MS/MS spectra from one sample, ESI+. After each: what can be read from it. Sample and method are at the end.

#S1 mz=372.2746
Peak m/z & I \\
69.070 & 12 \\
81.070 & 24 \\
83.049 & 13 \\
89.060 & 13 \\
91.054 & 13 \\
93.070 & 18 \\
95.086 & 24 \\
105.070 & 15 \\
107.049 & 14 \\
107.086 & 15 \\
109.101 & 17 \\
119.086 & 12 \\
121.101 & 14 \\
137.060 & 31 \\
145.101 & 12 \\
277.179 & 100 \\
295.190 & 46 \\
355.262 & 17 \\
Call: Best ion formula, uncertain: C20H38NO5+. RT 242 s.
Peak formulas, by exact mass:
- 295.190 C17H27O4+ (C3H11NO lost)
- 277.179 C17H25O3+ (C3H13NO2 lost)
- 145.101 C11H13+
- 137.060 C8H9O2+
- 119.086 C9H11+
- 109.101 C8H13+
- 107.086 C8H11+
- 107.049 C7H7O+
- 105.070 C8H9+
- 95.086 C7H11+
- 93.070 C7H9+
- 91.054 C7H7+
- 83.049 C5H7O+
- 81.070 C6H9+
- 69.070 C5H9+

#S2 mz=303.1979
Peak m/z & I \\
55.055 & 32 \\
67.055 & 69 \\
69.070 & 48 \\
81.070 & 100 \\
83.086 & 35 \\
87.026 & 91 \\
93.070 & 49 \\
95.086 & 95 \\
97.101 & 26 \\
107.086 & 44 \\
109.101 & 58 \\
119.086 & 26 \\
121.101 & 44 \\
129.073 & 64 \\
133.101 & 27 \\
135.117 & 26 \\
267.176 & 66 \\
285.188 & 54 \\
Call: Best ion formula, uncertain: C19H27O3+. RT 233 s.
Peak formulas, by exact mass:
- 267.176 C19H23O+ (2 H2O lost)
- 135.117 C10H15+
- 133.101 C10H13+
- 119.086 C9H11+
- 109.101 C8H13+
- 107.086 C8H11+
- 97.101 C7H13+
- 95.086 C7H11+
- 93.070 C7H9+
- 83.086 C6H11+
- 81.070 C6H9+
- 69.070 C5H9+
- 67.055 C5H7+
- 55.055 C4H7+

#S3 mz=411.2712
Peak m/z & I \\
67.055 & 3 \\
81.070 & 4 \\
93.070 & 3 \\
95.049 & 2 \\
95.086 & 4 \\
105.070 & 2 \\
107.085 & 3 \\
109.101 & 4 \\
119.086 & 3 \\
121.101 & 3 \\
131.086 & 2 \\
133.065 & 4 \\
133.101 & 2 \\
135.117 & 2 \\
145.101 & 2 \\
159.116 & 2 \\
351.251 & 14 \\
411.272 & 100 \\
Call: Best ion formula, uncertain: C23H39O6+. This ion alone may not settle the call. RT 234 s.
Peak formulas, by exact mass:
- 411.272 C23H39O6+ (precursor)
- 351.251 C21H35O4+ (C2H4O2 lost)
- 159.116 C12H15+
- 145.101 C11H13+
- 135.117 C10H15+
- 133.101 C10H13+
- 133.065 C9H9O+
- 131.086 C10H11+
- 119.086 C9H11+
- 109.101 C8H13+
- 107.085 C8H11+
- 105.070 C8H9+
- 95.086 C7H11+
- 95.049 C6H7O+
- 93.070 C7H9+
- 81.070 C6H9+
- 67.055 C5H7+

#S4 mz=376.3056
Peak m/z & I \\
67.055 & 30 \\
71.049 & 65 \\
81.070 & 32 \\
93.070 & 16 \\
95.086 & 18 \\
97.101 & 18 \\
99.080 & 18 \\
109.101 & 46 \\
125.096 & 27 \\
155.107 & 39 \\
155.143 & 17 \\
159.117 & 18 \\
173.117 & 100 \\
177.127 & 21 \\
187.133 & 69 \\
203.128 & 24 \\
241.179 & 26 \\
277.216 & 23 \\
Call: C20H42NO5+; most likely C20H38O5 as [M+NH4]+. No structure assigned. Class: Fatty Acyls. RT 241 s.
Peak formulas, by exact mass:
- 277.216 C18H29O2+ (C2H13NO3 lost)
- 203.128 C10H19O4+
- 187.133 C10H19O3+
- 177.127 C12H17O+
- 173.117 C9H17O3+
- 159.117 C12H15+
- 155.143 C10H19O+
- 155.107 C9H15O2+
- 125.096 C8H13O+
- 109.101 C8H13+
- 99.080 C6H11O+
- 97.101 C7H13+
- 95.086 C7H11+
- 93.070 C7H9+
- 81.070 C6H9+
- 71.049 C4H7O+
- 67.055 C5H7+

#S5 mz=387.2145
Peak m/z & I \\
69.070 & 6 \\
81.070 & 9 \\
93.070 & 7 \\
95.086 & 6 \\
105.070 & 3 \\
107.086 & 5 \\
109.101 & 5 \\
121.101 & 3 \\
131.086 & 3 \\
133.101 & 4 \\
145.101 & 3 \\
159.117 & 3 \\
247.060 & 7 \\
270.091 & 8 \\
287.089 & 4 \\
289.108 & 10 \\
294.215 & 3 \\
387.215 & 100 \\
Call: C21H32NaO5+; most likely C21H32O5 as [M+Na]+. No structure assigned. This scan alone may not settle the call. RT 237 s.
Peak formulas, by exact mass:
- 387.215 C21H32NaO5+ (precursor)
- 287.089 C14H16NaO5+
- 159.117 C12H15+
- 145.101 C11H13+
- 133.101 C10H13+
- 131.086 C10H11+
- 109.101 C8H13+
- 107.086 C8H11+
- 105.070 C8H9+
- 95.086 C7H11+
- 93.070 C7H9+
- 81.070 C6H9+
- 69.070 C5H9+

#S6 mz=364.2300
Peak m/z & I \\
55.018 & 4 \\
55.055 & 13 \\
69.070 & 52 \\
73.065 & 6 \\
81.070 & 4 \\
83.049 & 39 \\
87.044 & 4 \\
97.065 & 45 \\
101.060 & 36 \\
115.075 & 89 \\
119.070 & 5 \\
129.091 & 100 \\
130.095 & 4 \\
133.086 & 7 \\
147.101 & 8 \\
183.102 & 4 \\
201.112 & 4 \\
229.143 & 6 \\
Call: By mass alone: 69.070 C5H9+, 55.055 C4H7+. Ranked ion formulas (unconfirmed): C21H34NO2S+ (score 0.15, explains 79%). RT 227 s.

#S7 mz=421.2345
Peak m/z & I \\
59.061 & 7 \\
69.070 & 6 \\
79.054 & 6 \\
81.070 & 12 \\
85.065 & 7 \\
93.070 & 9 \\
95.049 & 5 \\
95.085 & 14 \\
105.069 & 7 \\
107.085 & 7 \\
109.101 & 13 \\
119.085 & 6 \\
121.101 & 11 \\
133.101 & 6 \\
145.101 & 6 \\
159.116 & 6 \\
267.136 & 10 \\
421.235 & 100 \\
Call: [M+Na]+ of C25H34O4; a weak lead is CC(C=O)=CC=CC=C(C)C=CC=C(C)C(O)=CC(=O)C1(C)CC(O)CC1(C)C or something close to it. Class: Prenol lipids. This ion alone may not settle the call. RT 244 s.
Peak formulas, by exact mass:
- 421.235 C25H34NaO4+ (precursor)
- 267.136 C16H20NaO2+
- 159.116 C12H15+
- 145.101 C11H13+
- 133.101 C10H13+
- 119.085 C9H11+
- 109.101 C8H13+
- 107.085 C8H11+
- 105.069 C8H9+
- 95.085 C7H11+
- 95.049 C6H7O+
- 93.070 C7H9+
- 85.065 C5H9O+
- 81.070 C6H9+
- 79.054 C6H7+
- 69.070 C5H9+

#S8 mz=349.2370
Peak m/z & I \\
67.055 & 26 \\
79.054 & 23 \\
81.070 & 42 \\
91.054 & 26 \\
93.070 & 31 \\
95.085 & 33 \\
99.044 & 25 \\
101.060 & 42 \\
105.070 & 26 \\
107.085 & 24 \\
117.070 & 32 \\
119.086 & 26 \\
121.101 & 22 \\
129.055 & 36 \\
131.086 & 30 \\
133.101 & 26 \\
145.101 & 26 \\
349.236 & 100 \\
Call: A weak lead: FA 20:4;O3 methyl ester, C21H34O5, [M+H-H2O]+. RT 233 s.
Peak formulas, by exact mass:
- 349.236 C21H33O4+ (precursor)
- 145.101 C11H13+
- 133.101 C10H13+
- 131.086 C10H11+
- 129.055 C6H9O3+
- 119.086 C9H11+
- 117.070 C9H9+
- 107.085 C8H11+
- 105.070 C8H9+
- 101.060 C5H9O2+
- 99.044 C5H7O2+
- 95.085 C7H11+
- 93.070 C7H9+
- 91.054 C7H7+
- 81.070 C6H9+
- 79.054 C6H7+
- 67.055 C5H7+

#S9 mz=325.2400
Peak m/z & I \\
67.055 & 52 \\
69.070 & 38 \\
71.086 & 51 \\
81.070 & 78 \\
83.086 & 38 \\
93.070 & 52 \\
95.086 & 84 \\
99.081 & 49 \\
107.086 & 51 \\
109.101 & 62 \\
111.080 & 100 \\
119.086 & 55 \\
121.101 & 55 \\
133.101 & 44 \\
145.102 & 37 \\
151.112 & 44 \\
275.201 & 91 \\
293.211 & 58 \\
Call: By mass alone: 133.101 C10H13+, 119.086 C9H11+, 109.101 C8H13+, 107.086 C8H11+, 95.086 C7H11+, 93.070 C7H9+, 83.086 C6H11+, 81.070 C6H9+, 71.086 C5H11+, 69.070 C5H9+, 67.055 C5H7+. RT 231 s.

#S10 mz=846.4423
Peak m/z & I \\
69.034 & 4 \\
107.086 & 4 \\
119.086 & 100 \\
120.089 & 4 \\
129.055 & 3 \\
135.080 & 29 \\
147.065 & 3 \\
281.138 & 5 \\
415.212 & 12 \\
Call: Best ion formula, uncertain: C48H64NO12+. This ion alone may not settle the call. RT 232 s.
Peak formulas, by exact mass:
- 415.212 C24H31O6+
- 281.138 C15H21O5+
- 135.080 C9H11O+
- 119.086 C9H11+
- 107.086 C8H11+
- 69.034 C4H5O+

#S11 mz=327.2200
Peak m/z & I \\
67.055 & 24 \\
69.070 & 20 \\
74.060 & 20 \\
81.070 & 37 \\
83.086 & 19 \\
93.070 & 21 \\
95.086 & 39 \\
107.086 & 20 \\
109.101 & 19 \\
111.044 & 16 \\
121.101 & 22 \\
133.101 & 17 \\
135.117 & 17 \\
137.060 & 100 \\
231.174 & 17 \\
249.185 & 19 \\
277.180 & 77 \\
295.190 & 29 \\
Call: By mass alone: 135.117 C10H15+, 133.101 C10H13+, 109.101 C8H13+, 107.086 C8H11+, 95.086 C7H11+, 93.070 C7H9+, 83.086 C6H11+, 81.070 C6H9+, 74.060 C3H8NO+, 69.070 C5H9+, 67.055 C5H7+. RT 243 s.

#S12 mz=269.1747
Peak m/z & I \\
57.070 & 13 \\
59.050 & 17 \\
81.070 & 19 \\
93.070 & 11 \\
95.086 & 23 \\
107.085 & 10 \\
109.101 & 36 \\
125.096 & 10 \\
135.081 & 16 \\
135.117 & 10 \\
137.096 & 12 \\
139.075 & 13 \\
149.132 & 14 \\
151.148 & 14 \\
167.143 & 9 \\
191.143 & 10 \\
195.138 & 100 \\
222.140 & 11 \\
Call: C15H25O4+; most likely C15H24O4 as [M+H]+. No structure assigned. RT 238 s.
Peak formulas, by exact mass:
- 195.138 C12H19O2+ (C3H6O2 lost)
- 191.143 C13H19O+ (C2H6O3 lost)
- 167.143 C11H19O+
- 151.148 C11H19+
- 149.132 C11H17+
- 139.075 C8H11O2+
- 137.096 C9H13O+
- 135.117 C10H15+
- 135.081 C9H11O+
- 125.096 C8H13O+
- 109.101 C8H13+
- 107.085 C8H11+
- 95.086 C7H11+
- 93.070 C7H9+
- 81.070 C6H9+
- 59.050 C3H7O+
- 57.070 C4H9+

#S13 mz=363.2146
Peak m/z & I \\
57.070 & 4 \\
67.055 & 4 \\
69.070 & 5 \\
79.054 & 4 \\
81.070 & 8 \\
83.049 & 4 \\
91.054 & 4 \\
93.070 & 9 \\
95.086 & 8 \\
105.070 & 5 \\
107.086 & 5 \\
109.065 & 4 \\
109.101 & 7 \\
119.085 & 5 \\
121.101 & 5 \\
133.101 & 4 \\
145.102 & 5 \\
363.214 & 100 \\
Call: C19H32NaO5+; most likely C19H32O5 as [M+Na]+. No structure assigned. RT 240 s.
Peak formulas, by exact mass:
- 363.214 C19H32NaO5+ (precursor)
- 145.102 C11H13+
- 133.101 C10H13+
- 119.085 C9H11+
- 109.101 C8H13+
- 109.065 C7H9O+
- 107.086 C8H11+
- 105.070 C8H9+
- 95.086 C7H11+
- 93.070 C7H9+
- 91.054 C7H7+
- 83.049 C5H7O+
- 81.070 C6H9+
- 79.054 C6H7+
- 69.070 C5H9+
- 67.055 C5H7+
- 57.070 C4H9+

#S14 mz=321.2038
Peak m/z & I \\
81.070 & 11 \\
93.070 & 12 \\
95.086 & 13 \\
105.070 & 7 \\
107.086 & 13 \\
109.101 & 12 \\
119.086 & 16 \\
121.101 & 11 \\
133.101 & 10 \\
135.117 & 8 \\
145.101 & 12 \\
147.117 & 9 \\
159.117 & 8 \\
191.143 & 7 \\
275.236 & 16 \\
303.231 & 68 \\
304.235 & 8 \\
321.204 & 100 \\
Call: By mass alone: 135.117 C10H15+, 119.086 C9H11+, 109.101 C8H13+, 107.086 C8H11+, 105.070 C8H9+, 95.086 C7H11+, 93.070 C7H9+, 81.070 C6H9+. RT 230 s.

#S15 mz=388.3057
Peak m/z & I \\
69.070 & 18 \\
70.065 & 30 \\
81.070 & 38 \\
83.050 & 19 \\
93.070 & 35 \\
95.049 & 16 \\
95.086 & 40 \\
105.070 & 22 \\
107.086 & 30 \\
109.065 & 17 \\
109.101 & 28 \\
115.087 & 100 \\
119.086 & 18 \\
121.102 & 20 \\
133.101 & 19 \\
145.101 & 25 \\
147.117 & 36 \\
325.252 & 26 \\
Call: Best ion formula, uncertain: C21H42NO5+. RT 228 s.
Peak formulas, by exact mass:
- 147.117 C11H15+
- 145.101 C11H13+
- 133.101 C10H13+
- 119.086 C9H11+
- 109.101 C8H13+
- 109.065 C7H9O+
- 107.086 C8H11+
- 105.070 C8H9+
- 95.086 C7H11+
- 95.049 C6H7O+
- 93.070 C7H9+
- 83.050 C5H7O+
- 81.070 C6H9+
- 69.070 C5H9+

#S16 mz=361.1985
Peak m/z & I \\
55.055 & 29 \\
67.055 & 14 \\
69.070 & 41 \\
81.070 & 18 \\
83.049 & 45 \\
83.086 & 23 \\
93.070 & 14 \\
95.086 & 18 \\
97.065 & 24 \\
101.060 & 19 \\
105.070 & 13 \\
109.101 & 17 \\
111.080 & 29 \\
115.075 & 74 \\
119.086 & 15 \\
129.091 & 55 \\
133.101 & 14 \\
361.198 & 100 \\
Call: By mass alone: 133.101 C10H13+, 119.086 C9H11+, 109.101 C8H13+, 105.070 C8H9+, 95.086 C7H11+, 93.070 C7H9+, 83.086 C6H11+, 81.070 C6H9+, 69.070 C5H9+, 67.055 C5H7+, 55.055 C4H7+. Ranked ion formulas (unconfirmed): C21H29O5+ (score 0.29, explains 100%). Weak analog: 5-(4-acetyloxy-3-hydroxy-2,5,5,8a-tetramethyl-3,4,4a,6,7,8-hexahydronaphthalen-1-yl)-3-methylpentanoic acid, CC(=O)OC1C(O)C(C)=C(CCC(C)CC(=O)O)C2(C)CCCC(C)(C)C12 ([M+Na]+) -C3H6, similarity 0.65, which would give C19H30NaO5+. RT 243 s.

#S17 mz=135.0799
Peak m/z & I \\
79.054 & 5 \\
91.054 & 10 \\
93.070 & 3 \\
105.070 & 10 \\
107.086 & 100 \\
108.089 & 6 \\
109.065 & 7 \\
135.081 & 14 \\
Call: C9H11O+; most likely C9H10O as [M+H]+. No structure assigned. Class: Benzene and substituted derivatives. RT 231 s.
Peak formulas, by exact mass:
- 135.081 C9H11O+ (precursor)
- 109.065 C7H9O+ (C2H2 lost)
- 107.086 C8H11+ (CO lost)
- 105.070 C8H9+ (CH2O lost)
- 91.054 C7H7+ (C2H4O lost)
- 79.054 C6H7+ (C3H4O lost)
Chance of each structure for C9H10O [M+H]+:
- 15% 3,4-Dimethylbenzaldehyde, Cc1ccc(C=O)cc1C
- 7% 2,4-Dimethylbenzaldehyde, Cc1ccc(C=O)c(C)c1
- 4% 3,5-Dimethylbenzaldehyde, Cc1cc(C)cc(C=O)c1
- 74% something else

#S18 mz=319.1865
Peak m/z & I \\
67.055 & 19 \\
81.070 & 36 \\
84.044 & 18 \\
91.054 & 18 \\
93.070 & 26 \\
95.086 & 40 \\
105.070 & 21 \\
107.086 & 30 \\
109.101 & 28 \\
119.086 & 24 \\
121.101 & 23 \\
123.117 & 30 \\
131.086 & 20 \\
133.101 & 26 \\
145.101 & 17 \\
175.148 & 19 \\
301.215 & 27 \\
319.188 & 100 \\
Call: Best ion formula, uncertain: C17H28NaO4+. RT 236 s.
Peak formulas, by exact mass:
- 319.188 C17H28NaO4+ (precursor)
- 175.148 C13H19+
- 145.101 C11H13+
- 133.101 C10H13+
- 131.086 C10H11+
- 123.117 C9H15+
- 119.086 C9H11+
- 109.101 C8H13+
- 107.086 C8H11+
- 105.070 C8H9+
- 95.086 C7H11+
- 93.070 C7H9+
- 91.054 C7H7+
- 81.070 C6H9+
- 67.055 C5H7+

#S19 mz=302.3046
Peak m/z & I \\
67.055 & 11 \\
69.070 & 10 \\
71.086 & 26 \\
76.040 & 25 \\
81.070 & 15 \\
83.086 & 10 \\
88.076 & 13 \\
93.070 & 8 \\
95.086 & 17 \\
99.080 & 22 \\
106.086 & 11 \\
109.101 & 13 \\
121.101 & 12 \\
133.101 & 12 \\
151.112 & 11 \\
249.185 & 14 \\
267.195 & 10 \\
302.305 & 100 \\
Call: Best ion formula, uncertain: C18H40NO2+. RT 240 s.
Peak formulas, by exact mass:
- 302.305 C18H40NO2+ (precursor)
- 109.101 C8H13+
- 106.086 C4H12NO2+
- 99.080 C6H11O+
- 95.086 C7H11+
- 93.070 C7H9+
- 88.076 C4H10NO+
- 83.086 C6H11+
- 81.070 C6H9+
- 76.040 C2H6NO2+
- 71.086 C5H11+
- 69.070 C5H9+
- 67.055 C5H7+

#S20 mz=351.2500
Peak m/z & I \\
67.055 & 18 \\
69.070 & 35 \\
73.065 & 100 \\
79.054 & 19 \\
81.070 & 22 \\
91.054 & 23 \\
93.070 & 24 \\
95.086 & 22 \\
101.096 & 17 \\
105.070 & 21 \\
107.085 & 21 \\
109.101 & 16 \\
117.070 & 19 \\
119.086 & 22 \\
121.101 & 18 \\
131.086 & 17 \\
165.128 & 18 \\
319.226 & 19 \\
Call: C19H36NaO4+; most likely C19H36O4 as [M+Na]+. No structure assigned. This ion alone may not settle the call. RT 232 s.
Peak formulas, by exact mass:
- 319.226 C18H32NaO3+ (CH4O lost)
- 165.128 C11H17O+
- 131.086 C10H11+
- 119.086 C9H11+
- 117.070 C9H9+
- 109.101 C8H13+
- 107.085 C8H11+
- 105.070 C8H9+
- 101.096 C6H13O+
- 95.086 C7H11+
- 93.070 C7H9+
- 91.054 C7H7+
- 81.070 C6H9+
- 79.054 C6H7+
- 73.065 C4H9O+
- 69.070 C5H9+
- 67.055 C5H7+

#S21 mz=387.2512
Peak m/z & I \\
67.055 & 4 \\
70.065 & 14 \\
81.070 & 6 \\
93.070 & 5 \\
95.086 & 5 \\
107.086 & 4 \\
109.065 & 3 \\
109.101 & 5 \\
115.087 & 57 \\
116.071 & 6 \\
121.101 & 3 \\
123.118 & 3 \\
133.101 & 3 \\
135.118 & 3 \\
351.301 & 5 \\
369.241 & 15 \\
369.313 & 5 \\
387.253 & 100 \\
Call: Losses from the precursor: H2O to 369.241. By mass alone: 135.118 C10H15+, 133.101 C10H13+, 116.071 C5H10NO2+, 115.087 C5H11N2O+, 109.101 C8H13+, 109.065 C7H9O+, 107.086 C8H11+, 95.086 C7H11+, 93.070 C7H9+, 81.070 C6H9+, 70.065 C4H8N+, 67.055 C5H7+. Ranked ion formulas (unconfirmed): C20H31N6O2+ (score 0.10, explains 91%). RT 225 s.

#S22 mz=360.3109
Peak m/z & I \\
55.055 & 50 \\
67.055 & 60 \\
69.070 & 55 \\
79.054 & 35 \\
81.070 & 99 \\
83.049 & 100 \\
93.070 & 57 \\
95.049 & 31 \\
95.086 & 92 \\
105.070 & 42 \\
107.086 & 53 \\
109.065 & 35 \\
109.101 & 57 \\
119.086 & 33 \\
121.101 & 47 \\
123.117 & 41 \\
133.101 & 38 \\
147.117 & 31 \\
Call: C20H42NO4+; most likely C20H38O4 as [M+NH4]+. No structure assigned. Class: Fatty Acyls. RT 222 s.
Peak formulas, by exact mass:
- 147.117 C11H15+
- 133.101 C10H13+
- 123.117 C9H15+
- 119.086 C9H11+
- 109.101 C8H13+
- 109.065 C7H9O+
- 107.086 C8H11+
- 105.070 C8H9+
- 95.086 C7H11+
- 95.049 C6H7O+
- 93.070 C7H9+
- 83.049 C5H7O+
- 81.070 C6H9+
- 79.054 C6H7+
- 69.070 C5H9+
- 67.055 C5H7+
- 55.055 C4H7+

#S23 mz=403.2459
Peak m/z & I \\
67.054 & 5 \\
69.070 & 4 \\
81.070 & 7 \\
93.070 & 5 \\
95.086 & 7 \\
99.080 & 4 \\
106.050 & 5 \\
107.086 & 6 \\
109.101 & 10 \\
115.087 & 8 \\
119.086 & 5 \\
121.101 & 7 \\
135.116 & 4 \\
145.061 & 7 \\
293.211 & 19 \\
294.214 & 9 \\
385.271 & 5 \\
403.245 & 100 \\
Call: By mass alone: 145.061 C5H9N2O3+, 135.116 C10H15+, 119.086 C9H11+, 115.087 C5H11N2O+, 109.101 C8H13+, 107.086 C8H11+, 106.050 C3H8NO3+, 95.086 C7H11+, 93.070 C7H9+, 81.070 C6H9+, 69.070 C5H9+, 67.054 C5H7+. RT 237 s.

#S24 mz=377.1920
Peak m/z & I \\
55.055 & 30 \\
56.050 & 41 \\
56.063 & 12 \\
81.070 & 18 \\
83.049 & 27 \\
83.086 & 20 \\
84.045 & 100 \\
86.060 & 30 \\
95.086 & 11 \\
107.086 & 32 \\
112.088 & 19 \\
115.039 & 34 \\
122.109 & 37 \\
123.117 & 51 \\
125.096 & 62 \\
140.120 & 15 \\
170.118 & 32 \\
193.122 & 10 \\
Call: Best ion formula, uncertain: C19H30NaO6+. This scan alone may not settle the call. RT 235 s.
Peak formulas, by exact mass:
- 193.122 C12H17O2+
- 125.096 C8H13O+
- 123.117 C9H15+
- 115.039 C5H7O3+
- 107.086 C8H11+
- 95.086 C7H11+
- 83.086 C6H11+
- 83.049 C5H7O+
- 81.070 C6H9+
- 55.055 C4H7+

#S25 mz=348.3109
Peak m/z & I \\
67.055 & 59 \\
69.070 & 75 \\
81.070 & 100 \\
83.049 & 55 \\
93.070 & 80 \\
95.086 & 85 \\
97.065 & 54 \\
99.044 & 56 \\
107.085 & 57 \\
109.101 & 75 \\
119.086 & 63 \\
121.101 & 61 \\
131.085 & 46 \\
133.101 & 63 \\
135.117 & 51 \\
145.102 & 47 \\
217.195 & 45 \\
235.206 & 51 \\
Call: The ion is C19H42NO4+. This scan alone may not settle the call. RT 223 s.
Peak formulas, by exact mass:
- 235.206 C16H27O+
- 217.195 C16H25+
- 145.102 C11H13+
- 135.117 C10H15+
- 133.101 C10H13+
- 131.085 C10H11+
- 119.086 C9H11+
- 109.101 C8H13+
- 107.085 C8H11+
- 99.044 C5H7O2+
- 97.065 C6H9O+
- 95.086 C7H11+
- 93.070 C7H9+
- 83.049 C5H7O+
- 81.070 C6H9+
- 69.070 C5H9+
- 67.055 C5H7+

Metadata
Source given for the study: environmental samples
MS platform: Q Exactive
Preparation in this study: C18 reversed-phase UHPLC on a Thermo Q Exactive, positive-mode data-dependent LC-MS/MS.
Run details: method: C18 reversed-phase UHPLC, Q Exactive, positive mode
Title: EMP 500 Metabolomics
Tags: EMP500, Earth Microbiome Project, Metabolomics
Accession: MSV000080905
